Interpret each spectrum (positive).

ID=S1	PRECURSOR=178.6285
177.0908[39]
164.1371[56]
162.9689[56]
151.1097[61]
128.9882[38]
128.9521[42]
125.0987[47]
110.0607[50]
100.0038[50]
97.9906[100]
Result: Formula: undetermined. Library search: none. Observed at 641 s.

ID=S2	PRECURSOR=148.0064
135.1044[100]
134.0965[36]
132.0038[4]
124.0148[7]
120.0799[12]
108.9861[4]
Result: Best ion formula, uncertain: C2H7NNaO3S+. Some main peaks are unassigned, so the spectrum may be mixed. Observed at 436 s.

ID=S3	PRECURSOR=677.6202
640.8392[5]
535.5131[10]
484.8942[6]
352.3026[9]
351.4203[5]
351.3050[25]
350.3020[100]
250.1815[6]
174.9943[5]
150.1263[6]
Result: Candidate ion formulas, none certain: C42H81N2O4+ (score 0.08, explains 61%). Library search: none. Observed at 726 s.

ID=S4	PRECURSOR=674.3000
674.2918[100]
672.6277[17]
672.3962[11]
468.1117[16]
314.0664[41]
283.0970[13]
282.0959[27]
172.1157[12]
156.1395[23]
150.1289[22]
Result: Low-mass fragments fit 156.1395 C9H18NO+, 150.1289 C10H16N+. Formula: undetermined. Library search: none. Observed at 824 s.

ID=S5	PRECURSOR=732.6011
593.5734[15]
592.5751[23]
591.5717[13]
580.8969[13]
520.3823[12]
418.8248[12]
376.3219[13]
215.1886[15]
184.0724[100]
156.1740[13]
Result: Neutral losses: C2H8NO4P to 591.5717. Low-mass fragments fit 156.1740 C10H22N+. Formula: undetermined. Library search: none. Observed at 710 s.

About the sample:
Species: Streptococcus gordonii
MS platform: maXis
Preparation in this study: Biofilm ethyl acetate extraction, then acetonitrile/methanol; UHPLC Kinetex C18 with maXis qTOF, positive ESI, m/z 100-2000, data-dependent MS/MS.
This injection: material: biofilm extract
Study: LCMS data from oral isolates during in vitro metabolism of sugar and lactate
Tags: oral bacteria
Repository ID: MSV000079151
